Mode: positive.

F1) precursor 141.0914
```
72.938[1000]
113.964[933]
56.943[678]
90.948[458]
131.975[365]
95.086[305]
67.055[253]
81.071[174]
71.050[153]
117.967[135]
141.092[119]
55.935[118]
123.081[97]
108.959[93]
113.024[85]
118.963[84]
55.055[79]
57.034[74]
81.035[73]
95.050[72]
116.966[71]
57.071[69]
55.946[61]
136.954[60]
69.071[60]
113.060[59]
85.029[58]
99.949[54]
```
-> Ion C8H13O2+, likely [M+H]+ of C8H12O2; structure open. Some main peaks are unassigned, so the spectrum may be mixed. Observed at 0.1 min.

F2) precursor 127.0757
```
81.071[1000] [C6H9+ (CH2O2 lost)]
109.029[763]
71.050[575] [C4H7O+ (C3H4O lost)]
55.019[534] [C3H3O+ (C4H8O lost)]
81.034[461] [C5H5O+ (C2H6O lost)]
53.040[351] [C4H5+ (C3H6O2 lost)]
57.034[315] [C3H5O+ (C4H6O lost)]
127.076[315] [C7H11O2+ (precursor)]
67.055[291] [C5H7+ (C2H4O2 lost)]
109.065[234] [C7H9O+ (H2O lost)]
79.055[227] [C6H7+ (CH4O2 lost)]
85.065[224] [C5H9O+ (C2H2O lost)]
109.102[204]
99.045[175] [C5H7O2+ (C2H4 lost)]
85.029[154] [C4H5O2+ (C3H6 lost)]
55.055[142] [C4H7+ (C3H4O2 lost)]
57.071[103] [C4H9+ (C3H2O2 lost)]
71.013[102] [C3H3O2+ (C4H8 lost)]
67.936[99]
69.034[96] [C4H5O+ (C3H6O lost)]
69.071[94] [C5H9+ (C2H2O2 lost)]
82.066[93]
83.050[89] [C5H7O+ (C2H4O lost)]
63.003[63]
```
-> Ion C7H11O2+, likely [M+H]+ of C7H10O2; structure open. Observed at 0.1 min.

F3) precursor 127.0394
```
127.039[1000] [C6H7O3+ (precursor)]
81.071[405]
109.029[370] [C6H5O2+ (H2O lost)]
81.034[223] [C5H5O+ (CH2O2 lost)]
55.019[208] [C3H3O+ (C3H4O2 lost)]
71.050[204] [C4H7O+ (C2O2 lost)]
53.040[166] [C4H5+ (C2H2O3 lost)]
57.034[149] [C3H5O+ (C3H2O2 lost)]
79.055[88]
109.065[86]
67.055[85]
99.045[84] [C5H7O2+ (CO lost)]
67.936[69]
55.055[68] [C4H7+ (C2O3 lost)]
71.014[64] [C3H3O2+ (C3H4O lost)]
85.029[58] [C4H5O2+ (C2H2O lost)]
99.081[58]
57.071[56]
109.102[50]
85.066[39]
85.076[27]
122.971[26]
```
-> Composition C6H7O3+; not identified further. Likely class: Pyrans. Observed at 0.2 min.

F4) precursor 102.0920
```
102.092[1000] [C5H12NO+ (precursor)]
74.061[414] [C3H8NO+ (C2H4 lost)]
85.029[346]
56.966[243]
56.050[116] [C3H6N+ (C2H6O lost)]
60.045[104] [C2H6NO+ (C3H6 lost)]
58.066[95] [C3H8N+ (C2H4O lost)]
57.071[72] [C4H9+ (CH3NO lost)]
56.059[67]
57.034[66] [C3H5O+ (C2H7N lost)]
97.008[57]
87.069[43]
74.097[40] [C4H12N+ (CO lost)]
84.045[36]
```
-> Ion formula probably C5H12NO+. Observed at 0.2 min.

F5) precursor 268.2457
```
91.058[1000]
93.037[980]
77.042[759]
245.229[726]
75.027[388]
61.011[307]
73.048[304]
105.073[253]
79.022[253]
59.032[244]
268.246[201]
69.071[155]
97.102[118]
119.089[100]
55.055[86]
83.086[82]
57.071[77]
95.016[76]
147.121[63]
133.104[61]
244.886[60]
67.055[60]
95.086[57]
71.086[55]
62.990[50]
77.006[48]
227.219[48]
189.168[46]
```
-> No formula scored well. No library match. Observed at 0.2 min.

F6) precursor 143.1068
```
120.024[1000]
55.055[927] [C4H7+ (C4H8O2 lost)]
69.034[500] [C4H5O+ (C4H10O lost)]
97.065[461] [C6H9O+ (C2H6O lost)]
143.106[408] [C8H15O2+ (precursor)]
55.019[349] [C3H3O+ (C5H12O lost)]
79.055[340] [C6H7+ (C2H8O2 lost)]
69.071[299] [C5H9+ (C3H6O2 lost)]
97.102[248] [C7H13+ (CH2O2 lost)]
125.096[247] [C8H13O+ (H2O lost)]
83.086[237] [C6H11+ (C2H4O2 lost)]
97.029[235]
69.027[227]
86.060[207]
125.060[206]
72.938[192]
114.964[191]
87.092[185]
73.938[168]
64.920[166]
93.037[164]
61.015[163]
```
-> Composition C8H15O2+; not identified further. Observed at 0.3 min.
Candidates for C8H14O2 [M+H]+, with the chance of each: CCCC1CCCC(=O)O1 0.22 | ethyl 2-hexenoate, CCCC=CC(=O)OCC 0.13 | 3-Hexenyl acetate, CCC=CCCOC(C)=O 0.12 | not listed 0.53

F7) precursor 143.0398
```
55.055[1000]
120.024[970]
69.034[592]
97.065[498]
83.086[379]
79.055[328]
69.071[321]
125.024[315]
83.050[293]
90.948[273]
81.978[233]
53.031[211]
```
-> No formula scored well. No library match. Observed at 0.5 min.

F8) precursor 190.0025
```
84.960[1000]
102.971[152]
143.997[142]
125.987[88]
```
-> Reads as inorganic or metal-containing ion. Observed at 0.7 min.

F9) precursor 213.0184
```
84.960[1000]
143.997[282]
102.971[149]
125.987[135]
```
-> Likely calcium adduct ion: CaC6H9N2O4+. Observed at 0.7 min.

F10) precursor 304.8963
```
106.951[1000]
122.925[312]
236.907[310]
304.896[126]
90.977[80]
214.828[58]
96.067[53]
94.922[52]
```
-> Reads as inorganic or metal-containing ion. Observed at 0.7 min.

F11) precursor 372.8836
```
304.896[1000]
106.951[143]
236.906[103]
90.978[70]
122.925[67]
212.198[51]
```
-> Reads as inorganic or metal-containing ion. Observed at 0.7 min.

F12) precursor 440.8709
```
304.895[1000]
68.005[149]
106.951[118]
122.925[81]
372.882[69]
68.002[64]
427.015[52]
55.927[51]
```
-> Reads as inorganic or metal-containing ion. Observed at 0.8 min.

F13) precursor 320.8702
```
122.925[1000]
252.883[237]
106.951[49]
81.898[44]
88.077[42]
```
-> Reads as inorganic or metal-containing ion. Observed at 0.8 min.

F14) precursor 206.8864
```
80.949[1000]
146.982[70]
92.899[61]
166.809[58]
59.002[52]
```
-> Reads as inorganic or metal-containing ion. Observed at 0.8 min.

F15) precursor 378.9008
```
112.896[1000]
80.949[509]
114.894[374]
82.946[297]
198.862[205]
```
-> Reads as inorganic or metal-containing ion. Observed at 0.8 min.

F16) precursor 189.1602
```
84.082[1000] [C5H10N+ (C4H11NO2 lost)]
114.894[616]
112.896[572]
60.082[565] [C3H10N+ (C6H11NO2 lost)]
130.087[526] [C6H12NO2+ (C3H9N lost)]
189.160[429] [C9H21N2O2+ (precursor)]
70.066[256] [C4H8N+ (C5H13NO2 lost)]
74.072[122]
116.071[108] [C5H10NO2+ (C4H11N lost)]
144.113[76]
55.055[47] [C4H7+ (C5H14N2O2 lost)]
144.138[44] [C8H18NO+ (CH3NO lost)]
```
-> Ion formula probably C9H21N2O2+. A better scan would help confirm this. Observed at 0.8 min.
Candidates for C9H20N2O2 [M+H]+, with the chance of each: Nepsilon,nepsilon,nepsilon-trimethyllysine, C[N+](C)(C)CCCCC(N)C(=O)[O-] 0.19 | not listed 0.81

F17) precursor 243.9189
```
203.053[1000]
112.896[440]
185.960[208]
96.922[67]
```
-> Reads as inorganic or metal-containing ion. Observed at 0.8 min.

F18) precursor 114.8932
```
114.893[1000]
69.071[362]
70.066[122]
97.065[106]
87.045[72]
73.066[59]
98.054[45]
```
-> No formula scored well. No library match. Observed at 0.8 min.

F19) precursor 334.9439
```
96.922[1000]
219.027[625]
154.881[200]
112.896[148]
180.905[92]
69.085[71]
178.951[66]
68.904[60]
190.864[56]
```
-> Reads as inorganic or metal-containing ion. Observed at 0.8 min.

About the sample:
Instrument: Q Exactive
Study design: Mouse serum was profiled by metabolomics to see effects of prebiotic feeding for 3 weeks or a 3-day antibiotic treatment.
Sample metadata: run type: pooled QC
Project: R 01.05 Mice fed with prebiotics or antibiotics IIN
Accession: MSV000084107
